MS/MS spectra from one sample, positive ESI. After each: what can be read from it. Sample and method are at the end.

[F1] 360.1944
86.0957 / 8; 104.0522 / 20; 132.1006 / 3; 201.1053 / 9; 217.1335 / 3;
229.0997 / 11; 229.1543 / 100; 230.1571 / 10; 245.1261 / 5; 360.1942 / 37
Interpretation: Likely formula C16H29N3O4S ([M+H]+, ion C16H30N3O4S+). Confidence 0.94. Eluted at 2.4 min.
Structure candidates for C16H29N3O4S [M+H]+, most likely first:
0.26 Met-Pro-Ile, CCC(C)C(NC(=O)C1CCCN1C(=O)C(N)CCSC)C(=O)O
0.21 Met-Pro-Leu, CSCCC(N)C(=O)N1CCCC1C(=O)NC(CC(C)C)C(=O)O
0.53 something else

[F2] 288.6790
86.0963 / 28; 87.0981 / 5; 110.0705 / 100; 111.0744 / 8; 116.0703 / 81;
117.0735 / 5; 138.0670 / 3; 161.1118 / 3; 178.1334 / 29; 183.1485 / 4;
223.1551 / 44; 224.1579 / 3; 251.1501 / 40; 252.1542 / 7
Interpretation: Small ions: 86.0963 C5H12N+. Possible markers: 86.0963 (leucine or isoleucine immonium). Eluted at 2.5 min.

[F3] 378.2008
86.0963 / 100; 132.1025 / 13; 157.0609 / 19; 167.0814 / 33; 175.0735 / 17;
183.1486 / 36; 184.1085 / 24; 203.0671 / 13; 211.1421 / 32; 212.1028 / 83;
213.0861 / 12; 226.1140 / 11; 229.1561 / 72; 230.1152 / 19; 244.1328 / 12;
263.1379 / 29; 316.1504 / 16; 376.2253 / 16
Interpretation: Small ions: 132.1025 C6H14NO2+, 86.0963 C5H12N+. Possible markers: 86.0963 (leucine or isoleucine immonium). Eluted at 2.6 min.

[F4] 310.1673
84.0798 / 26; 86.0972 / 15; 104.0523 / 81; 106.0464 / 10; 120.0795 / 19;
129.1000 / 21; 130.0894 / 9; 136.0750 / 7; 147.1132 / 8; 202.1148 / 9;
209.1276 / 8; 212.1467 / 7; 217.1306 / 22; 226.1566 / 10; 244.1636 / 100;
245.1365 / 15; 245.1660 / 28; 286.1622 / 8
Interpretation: Small ions: 86.0972 C5H12N+, 84.0798 C5H10N+. Possible markers: 84.0798 (lysine or pipecolate immonium). Eluted at 2.4 min.

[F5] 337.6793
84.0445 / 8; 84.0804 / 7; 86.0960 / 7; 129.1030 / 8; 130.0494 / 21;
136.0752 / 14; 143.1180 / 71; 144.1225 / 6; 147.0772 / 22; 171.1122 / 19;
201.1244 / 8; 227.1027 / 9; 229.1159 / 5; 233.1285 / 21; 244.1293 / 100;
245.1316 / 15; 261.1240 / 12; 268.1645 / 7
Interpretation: Small ions: 130.0494 C5H8NO3+, 86.0960 C5H12N+, 84.0445 C4H6NO+. Eluted at 2.3 min.

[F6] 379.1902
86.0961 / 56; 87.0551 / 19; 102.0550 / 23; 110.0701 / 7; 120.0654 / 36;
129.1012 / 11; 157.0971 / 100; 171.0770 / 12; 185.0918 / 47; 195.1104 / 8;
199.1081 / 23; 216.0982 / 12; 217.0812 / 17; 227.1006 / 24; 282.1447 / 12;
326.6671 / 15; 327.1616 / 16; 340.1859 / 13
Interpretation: Small ions: 120.0654 C4H10NO3+, 102.0550 C4H8NO2+, 86.0961 C5H12N+. Possible markers: 86.0961 (leucine or isoleucine immonium). Eluted at 2.3 min.

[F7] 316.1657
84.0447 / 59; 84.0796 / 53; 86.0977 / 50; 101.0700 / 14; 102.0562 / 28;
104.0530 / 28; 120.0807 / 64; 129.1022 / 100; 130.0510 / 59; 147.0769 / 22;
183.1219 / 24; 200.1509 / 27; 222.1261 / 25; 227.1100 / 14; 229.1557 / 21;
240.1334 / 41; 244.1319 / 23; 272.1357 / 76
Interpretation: Small ions: 120.0807 C8H10N+, 84.0796 C5H10N+, 84.0447 C4H6NO+. Possible markers: 120.0807 (phenylalanine immonium), 84.0796 (lysine or pipecolate immonium), 84.0447 (glutamate or glutamine fragment). Eluted at 2.3 min.

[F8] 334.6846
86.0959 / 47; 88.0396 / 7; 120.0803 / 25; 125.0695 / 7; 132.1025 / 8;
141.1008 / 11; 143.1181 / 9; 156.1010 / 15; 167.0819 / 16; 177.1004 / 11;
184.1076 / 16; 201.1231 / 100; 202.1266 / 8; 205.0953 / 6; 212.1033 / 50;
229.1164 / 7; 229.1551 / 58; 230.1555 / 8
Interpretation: Small ions: 132.1025 C6H14NO2+, 120.0803 C8H10N+, 86.0959 C5H12N+. Possible markers: 120.0803 (phenylalanine immonium), 86.0959 (leucine or isoleucine immonium). Eluted at 2.6 min.

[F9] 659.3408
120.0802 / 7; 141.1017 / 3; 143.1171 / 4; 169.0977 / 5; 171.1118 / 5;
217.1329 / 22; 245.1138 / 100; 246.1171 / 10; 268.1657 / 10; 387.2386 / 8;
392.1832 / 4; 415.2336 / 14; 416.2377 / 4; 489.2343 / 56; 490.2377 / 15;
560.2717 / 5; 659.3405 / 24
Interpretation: Likely CC(NC(=O)C(N)C(C)C)C(=O)N1CCCC1C(=O)NC(Cc1ccccc1)C(=O)N1CCCC1C(=O)NC(CCC(=O)O)C(=O)O or a close isomer (C32H46N6O9, [M+H]+). Class: Carboxylic acids and derivatives. Confidence 0.79. Eluted at 2.5 min.
Structure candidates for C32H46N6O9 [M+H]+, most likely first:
0.79 CC(NC(=O)C(N)C(C)C)C(=O)N1CCCC1C(=O)NC(Cc1ccccc1)C(=O)N1CCCC1C(=O)NC(CCC(=O)O)C(=O)O
0.21 something else

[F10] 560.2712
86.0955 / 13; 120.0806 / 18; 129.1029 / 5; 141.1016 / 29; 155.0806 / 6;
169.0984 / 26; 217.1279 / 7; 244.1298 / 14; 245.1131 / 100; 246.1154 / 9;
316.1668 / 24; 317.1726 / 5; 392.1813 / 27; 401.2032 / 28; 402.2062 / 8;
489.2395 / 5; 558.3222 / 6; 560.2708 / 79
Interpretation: Tentative composition C27H38N5O8+. Confidence 0.51. Eluted at 2.4 min.

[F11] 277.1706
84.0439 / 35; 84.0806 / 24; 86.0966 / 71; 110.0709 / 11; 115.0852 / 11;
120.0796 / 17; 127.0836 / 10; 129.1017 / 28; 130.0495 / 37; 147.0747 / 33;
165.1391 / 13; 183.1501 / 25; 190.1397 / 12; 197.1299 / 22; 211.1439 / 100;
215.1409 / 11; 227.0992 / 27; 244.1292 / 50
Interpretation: Small ions: 86.0966 C5H12N+, 84.0806 C5H10N+, 84.0439 C4H6NO+. Possible markers: 86.0966 (leucine or isoleucine immonium), 84.0806 (lysine or pipecolate immonium), 84.0439 (glutamate or glutamine fragment). Eluted at 2.4 min.

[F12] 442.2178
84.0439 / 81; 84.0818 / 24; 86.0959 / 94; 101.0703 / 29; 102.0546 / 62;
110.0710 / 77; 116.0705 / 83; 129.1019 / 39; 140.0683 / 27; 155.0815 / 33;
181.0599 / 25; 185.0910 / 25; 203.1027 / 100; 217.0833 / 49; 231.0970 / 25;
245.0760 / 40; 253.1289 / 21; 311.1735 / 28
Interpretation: Ranked ion formulas (unconfirmed): C20H32N3O8+ (92% of fragment height). Small ions: 116.0705 C5H10NO2+, 86.0959 C5H12N+, 84.0439 C4H6NO+. Possible markers: 86.0959 (leucine or isoleucine immonium), 84.0439 (glutamate or glutamine fragment). Eluted at 2.3 min.

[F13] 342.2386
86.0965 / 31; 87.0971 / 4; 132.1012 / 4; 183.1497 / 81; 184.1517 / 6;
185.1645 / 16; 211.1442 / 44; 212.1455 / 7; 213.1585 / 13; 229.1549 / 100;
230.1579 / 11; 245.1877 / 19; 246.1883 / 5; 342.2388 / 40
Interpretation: [M+H]+ of C17H31N3O4; a weak lead is diprotin A, CCC(C)C(N)C(=O)N1CCCC1C(=O)NC(C(=O)O)C(C)CC or something close to it. Class: Carboxylic acids and derivatives. Confidence 0.60. Eluted at 2.5 min.
Structure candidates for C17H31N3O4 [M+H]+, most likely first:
0.15 diprotin A, CCC(C)C(N)C(=O)N1CCCC1C(=O)NC(C(=O)O)C(C)CC
0.85 something else

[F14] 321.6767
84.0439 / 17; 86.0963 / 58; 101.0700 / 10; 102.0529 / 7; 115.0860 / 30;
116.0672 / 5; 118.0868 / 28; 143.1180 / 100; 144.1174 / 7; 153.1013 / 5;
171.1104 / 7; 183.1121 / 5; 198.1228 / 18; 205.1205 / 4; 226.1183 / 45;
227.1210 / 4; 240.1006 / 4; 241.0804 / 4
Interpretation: Small ions: 118.0868 C5H12NO2+, 115.0860 C5H11N2O+, 86.0963 C5H12N+. Possible markers: 86.0963 (leucine or isoleucine immonium). Eluted at 2.4 min.

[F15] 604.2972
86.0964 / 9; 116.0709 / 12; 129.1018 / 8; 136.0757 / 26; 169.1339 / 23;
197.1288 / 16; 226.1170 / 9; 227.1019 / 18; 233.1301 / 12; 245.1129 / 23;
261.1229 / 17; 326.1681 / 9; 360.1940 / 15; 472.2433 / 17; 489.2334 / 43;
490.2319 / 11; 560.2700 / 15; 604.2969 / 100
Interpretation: [M+H]+ of C29H41N5O9; a weak lead is beta-casochemotide-1, CC(C)C(NC(=O)C1CCCN1C(=O)C(N)Cc1ccc(O)cc1)C(=O)NC(CCC(=O)O)C(=O)N1CCCC1C(=O)O or something close to it. Class: Polypeptides. Confidence 0.68. Eluted at 2.4 min.
Structure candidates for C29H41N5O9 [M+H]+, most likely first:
0.68 beta-casochemotide-1, CC(C)C(NC(=O)C1CCCN1C(=O)C(N)Cc1ccc(O)cc1)C(=O)NC(CCC(=O)O)C(=O)N1CCCC1C(=O)O
0.32 something else

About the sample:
Source given for the study: Homo sapiens
Instrument: maXis
Preparation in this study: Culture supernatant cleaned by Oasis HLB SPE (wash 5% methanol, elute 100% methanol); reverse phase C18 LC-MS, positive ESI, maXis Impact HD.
Extract: SPE, 100% methanol elution
Material: culture supernatant
Strain: Enterococcus faecium TX1330
Setting: aerobic
Medium: brain heart infusion broth
Method: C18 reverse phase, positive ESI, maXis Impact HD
Data set: HMP cultures full set
Tags: bacteria, cultures, gut
